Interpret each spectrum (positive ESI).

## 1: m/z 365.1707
weak (below 10%): 83.0498 [C5H7O+],89.0602 [C4H9O2+],101.0600,113.0602,127.0756 [C7H11O2+],129.0547 [C6H9O3+],133.0861,137.0596,156.0737,167.0818 [C8H11N2O2+],176.0535,197.1073,216.1209,231.1128 [C13H15N2O2+],233.1282 [C13H17N2O2+],241.0966,259.1424,261.1336 [C12H21O6+],277.1545 [C15H21N2O3+ (C3H4O3 lost)],304.1370,321.1446 [C16H21N2O5+ (C2H4O lost)],347.1599 [C18H23N2O5+ (H2O lost)] | medium (10-30%): 111.0443 [C6H7O2+],149.0709 [C8H9N2O+],175.0502 [C9H7N2O2+],193.0971 [C10H13N2O2+],214.1054,215.1179 [C13H15N2O+],217.1074 [C10H17O5+],260.1109,303.1338 [C16H19N2O4+ (C2H6O2 lost)] | strong (30-70%): 173.0809,213.1021 [C13H13N2O+],365.1706 [C18H25N2O6+ (precursor)] | very strong (above 70% of base peak): 155.0702,259.1076 [C14H15N2O3+]
Which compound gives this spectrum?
Ion C18H25N2O6+, likely [M+H]+ of C18H24N2O6; structure open. RT 2.6 min.

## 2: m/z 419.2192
weak (below 10%): 106.0655 [C7H8N+],108.0685,124.0953,150.0748,272.1584,297.1343 [C16H17N4O2+] | medium (10-30%): 149.0709 [C8H9N2O+],271.1551 [C15H19N4O+] | very strong (above 70% of base peak): 123.0918 [C7H11N2+]
What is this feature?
[M+H]+ of C23H26N6O2; a weak lead is Cc1ccc(NC(=O)NC(C)c2ccccn2)cc1NC(=O)NC(C)c1ccccn1 or something close to it. Likely class: Benzene and substituted derivatives. RT 2.5 min.

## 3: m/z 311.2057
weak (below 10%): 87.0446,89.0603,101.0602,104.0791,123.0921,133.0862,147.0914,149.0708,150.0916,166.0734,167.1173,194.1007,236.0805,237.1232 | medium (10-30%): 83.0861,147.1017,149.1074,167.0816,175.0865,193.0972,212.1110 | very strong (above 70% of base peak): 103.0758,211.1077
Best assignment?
Ion formula probably C14H31O7+. Another ion of the same compound would help confirm this. Much of the strong signal is not assigned to this ion. RT 2.5 min.

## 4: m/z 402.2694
weak (below 10%): 87.0445 [C4H7O2+],90.0636,104.0790,107.0704,123.0918,134.0893,148.1050,193.0971,221.1387,255.1333,386.2461,402.2688 [C17H40NO9+ (precursor)] | medium (10-30%): 149.0709,177.1120 [C8H17O4+],385.2430 [C17H37O9+ (NH3 lost)] | strong (30-70%): 133.0860,147.1015 [C7H15O3+ (piece *CCOCCOCCOC)] | very strong (above 70% of base peak): 89.0602 [C4H9O2+],103.0757 [C5H11O2+ (piece *CCOCCOC)]
What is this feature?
Likely COCCOCCOCCOCCOCCOCCOCCOCCO (C17H36O9, [M+NH4]+). Likely class: Organooxygen compounds. RT 2.5 min.
Possible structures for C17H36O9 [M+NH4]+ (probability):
- COCCOCCOCCOCCOCCOCCOCCOCCO (0.77)
- something else (0.23)

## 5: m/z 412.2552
weak (below 10%): 83.0502 [C5H7O+],84.0456,86.0977,103.0403,107.0721,111.0454 [C6H7O2+],113.0610,117.0561,131.0711 [C6H11O3+],147.1027 [C7H15O3+],149.0723,151.0975,158.0824 [C7H12NO3+],174.0860,193.0992,239.0920,262.1396,367.2023,397.2506,412.2582 [C18H38NO9+ (precursor)] | medium (10-30%): 99.0455,123.0930,155.0705,177.1149 [C11H15NO+•],196.2087,217.1071 [C10H17O5+],239.1531,261.1365,350.1950 | strong (30-70%): 87.0447 [C4H7O2+],101.0602 [C5H9O2+],103.0757 [C5H11O2+],133.0877,349.1854 [C16H29O8+ (C2H9NO lost)] | very strong (above 70% of base peak): 89.0602 [C4H9O2+],173.0809
Identity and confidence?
Ion C18H38NO9+, likely [M+NH4]+ of C18H34O9; structure open. RT 2.6 min.

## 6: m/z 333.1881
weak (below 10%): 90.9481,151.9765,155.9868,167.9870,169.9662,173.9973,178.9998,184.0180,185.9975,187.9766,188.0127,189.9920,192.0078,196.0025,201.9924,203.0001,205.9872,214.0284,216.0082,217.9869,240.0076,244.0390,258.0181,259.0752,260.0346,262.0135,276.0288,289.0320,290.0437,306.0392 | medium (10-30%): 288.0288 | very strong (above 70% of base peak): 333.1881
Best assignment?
Ion formula C14H30NaO7+; adduct and structure open. Another ion of the same compound would help confirm this. RT 2.5 min.

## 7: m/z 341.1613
weak (below 10%): 86.0978,87.0448 [C4H7O2+],120.0820,122.0854,135.0555 [C7H7N2O+],150.0761,151.0884,151.1247,152.0819 [C7H10N3O+],161.0812,167.1201,173.0824,176.0926,177.1146,178.0635,192.0767 [C9H10N3O2+],193.0630,194.1030,217.1106,219.0796,297.1964,300.1509,301.0610 | medium (10-30%): 109.0763 [C6H9N2+],133.0861,166.0977 [C8H12N3O+],237.0869,341.1653 [C18H21N4O3+ (precursor)] | strong (30-70%): 89.0603,117.0548 [C5H9O3+],123.0919 [C7H11N2+],147.1017 [C7H15O3+],175.0867 [C10H11N2O+],193.0972 [C10H13N2O2+] | very strong (above 70% of base peak): 103.0758 [C5H11O2+],149.0710 [C8H9N2O+]
What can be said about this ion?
Ion formula probably C18H21N4O3+. Another ion of the same compound would help confirm this. RT 2.6 min.

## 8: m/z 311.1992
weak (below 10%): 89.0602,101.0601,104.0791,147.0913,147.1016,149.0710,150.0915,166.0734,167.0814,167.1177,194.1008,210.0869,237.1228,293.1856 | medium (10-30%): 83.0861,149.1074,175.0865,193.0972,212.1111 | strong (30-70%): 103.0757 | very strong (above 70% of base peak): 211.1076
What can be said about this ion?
Small ions: 149.1074 C9H13N2+, 103.0757 C5H11O2+, 101.0601 C5H9O2+, 83.0861 C6H11+. RT 2.5 min.

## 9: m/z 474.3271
weak (below 10%): 86.0970,87.0446 [C4H7O2+],90.0636,98.0604,104.0791,117.0915,131.0703,134.0894,148.1048,178.1163,191.1278,193.0971,221.1388 [C10H21O5+],279.1335,385.2443,430.2727 | medium (10-30%): 177.1121 [C8H17O4+],429.2689 [C19H41O10+ (C2H7N lost)] | strong (30-70%): 133.0860,147.1016 [C7H15O3+],474.3271 [C21H48NO10+ (precursor)] | very strong (above 70% of base peak): 89.0602 [C4H9O2+],103.0758 [C5H11O2+]
Best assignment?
Ion C21H48NO10+, likely [M+NH4]+ of C21H44O10; structure open. Likely class: Organooxygen compounds. A better scan would help confirm this. RT 2.5 min.

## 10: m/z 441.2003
weak (below 10%): 80.9409,84.0820,86.0976,87.0452,89.0611,102.0926 [C5H12NO+],103.0403,103.0768,123.0927 [C7H11N2+],123.1182,125.0615,133.0876,147.1033,149.0738,173.0841,293.1376 [C15H18N4NaO+],294.1434,320.1198,337.1331,371.1471 | medium (10-30%): 319.1167 [C16H16N4NaO2+] | very strong (above 70% of base peak): 441.2008 [C23H26N6NaO2+ (precursor)]
Which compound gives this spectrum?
[M+Na]+ of C23H26N6O2; a weak lead is Cc1ccc(NC(=O)NC(C)c2ccccn2)cc1NC(=O)NC(C)c1ccccn1 or something close to it. Likely class: Benzene and substituted derivatives. Another ion of the same compound would help confirm this. RT 2.5 min.

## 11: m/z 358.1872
weak (below 10%): 89.0602,121.0761,133.0859,147.1016,150.0746,175.0865 [C10H11N2O+],192.0766,194.1006,315.1815 [C17H23N4O2+ (HNCO lost)],358.1876 [C18H24N5O3+ (precursor)] | medium (10-30%): 103.0758 [C5H11O2+],122.0841 [C7H10N2+•],123.0921 [C7H11N2+],149.1073 [C9H13N2+],166.0975 [C8H12N3O+],168.1215,193.0971 [C10H13N2O2+] | strong (30-70%): 149.0710 [C8H9N2O+] | very strong (above 70% of base peak): 167.1179 [C9H15N2O+]
Identity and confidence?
Ion C18H24N5O3+, likely [M+H]+ of C18H23N5O3; structure open. RT 2.5 min.

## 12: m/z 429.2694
weak (below 10%): 87.0446 [C4H7O2+],90.0635,104.0790,134.0893,148.1047,177.1121 [C8H17O4+] | medium (10-30%): 147.1015 [C7H15O3+ (piece *CCOCCOCCOC)] | strong (30-70%): 133.0860 | very strong (above 70% of base peak): 89.0602 [C4H9O2+],103.0758 [C5H11O2+ (piece *CCOCCOC)]
Best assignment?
Likely nonaethylene glycol monomethyl ether, COCCOCCOCCOCCOCCOCCOCCOCCOCCO (C19H40O10, [M+H]+). Likely class: Organooxygen compounds. RT 2.5 min.
Possible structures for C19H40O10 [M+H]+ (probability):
- nonaethylene glycol monomethyl ether, COCCOCCOCCOCCOCCOCCOCCOCCOCCO (0.76)
- something else (0.24)

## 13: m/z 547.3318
weak (below 10%): 90.0635,107.0707,131.0703,134.0893 | medium (10-30%): 87.0446 [C4H7O2+],177.1121 [C8H17O4+ (piece *CCOCCOCCOCCO)] | strong (30-70%): 133.0860 | very strong (above 70% of base peak): 89.0602 [C4H9O2+ (piece *CCOCCO)]
Identity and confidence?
Likely dodecaethylene glycol, OCCOCCOCCOCCOCCOCCOCCOCCOCCOCCOCCOCCO (C24H50O13, [M+H]+). Likely class: Organooxygen compounds. RT 2.6 min.
Possible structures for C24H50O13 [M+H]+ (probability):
- dodecaethylene glycol, OCCOCCOCCOCCOCCOCCOCCOCCOCCOCCOCCOCCO (0.84)
- something else (0.16)

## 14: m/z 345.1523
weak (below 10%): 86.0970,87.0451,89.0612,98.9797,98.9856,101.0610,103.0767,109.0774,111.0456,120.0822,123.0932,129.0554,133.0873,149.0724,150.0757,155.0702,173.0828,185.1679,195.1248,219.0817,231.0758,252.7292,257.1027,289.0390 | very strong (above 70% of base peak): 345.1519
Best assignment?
Small ions: 129.0554 C6H9O3+, 87.0451 C4H7O2+, 86.0970 C5H12N+. Often a marker: 86.0970 (leucine or isoleucine immonium); isomers are possible. RT 2.6 min.

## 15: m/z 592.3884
weak (below 10%): 90.0636,107.0717,131.0704 [C6H11O3+],134.0892,175.0988,178.1180,221.1387,283.1795,447.3556,548.3365 | medium (10-30%): 87.0455,177.1121 [C8H17O4+],547.3330 [C24H51O13+ (C2H7N lost)],592.3893 [C26H58NO13+ (precursor)] | very strong (above 70% of base peak): 89.0602 [C4H9O2+],133.0860
Annotation?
Ion C26H58NO13+, likely [M+NH4]+ of C26H54O13; structure open. Likely class: Organooxygen compounds. RT 2.6 min.
Possible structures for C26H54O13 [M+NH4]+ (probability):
- CCOCCOCCOCCOCCOCCOCCOCCOCCOCCOCCOCCOCCO (0.43)
- OCCOCCOCCOCCOCCOCCCCOCCOCCOCCOCCOCCOCCO (0.05)
- something else (0.52)

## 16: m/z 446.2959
weak (below 10%): 87.0446 [C4H7O2+],90.0635,104.0790,117.0910,131.0703,134.0892,148.1048,221.1384,430.2726,446.2960 [C19H44NO10+ (precursor)] | medium (10-30%): 177.1122 [C8H17O4+],429.2695 [C19H41O10+ (NH3 lost)] | strong (30-70%): 133.0860,147.1016 [C7H15O3+ (piece *CCOCCOCCOC)] | very strong (above 70% of base peak): 89.0602 [C4H9O2+],103.0758 [C5H11O2+ (piece *CCOCCOC)]
Which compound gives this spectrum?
Likely nonaethylene glycol monomethyl ether, COCCOCCOCCOCCOCCOCCOCCOCCOCCO (C19H40O10, [M+NH4]+). Likely class: Organooxygen compounds. RT 2.5 min.
Possible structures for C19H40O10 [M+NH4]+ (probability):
- nonaethylene glycol monomethyl ether, COCCOCCOCCOCCOCCOCCOCCOCCOCCO (0.73)
- something else (0.27)

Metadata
Organism or sample type: Homo sapiens
Mass spectrometer: Q Exactive
Study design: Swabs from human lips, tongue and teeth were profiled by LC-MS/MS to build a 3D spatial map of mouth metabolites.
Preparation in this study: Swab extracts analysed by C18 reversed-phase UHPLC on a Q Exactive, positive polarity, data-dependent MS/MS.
Method: C18 RP-UHPLC, Q Exactive, positive mode
Material: mouth swab
Title: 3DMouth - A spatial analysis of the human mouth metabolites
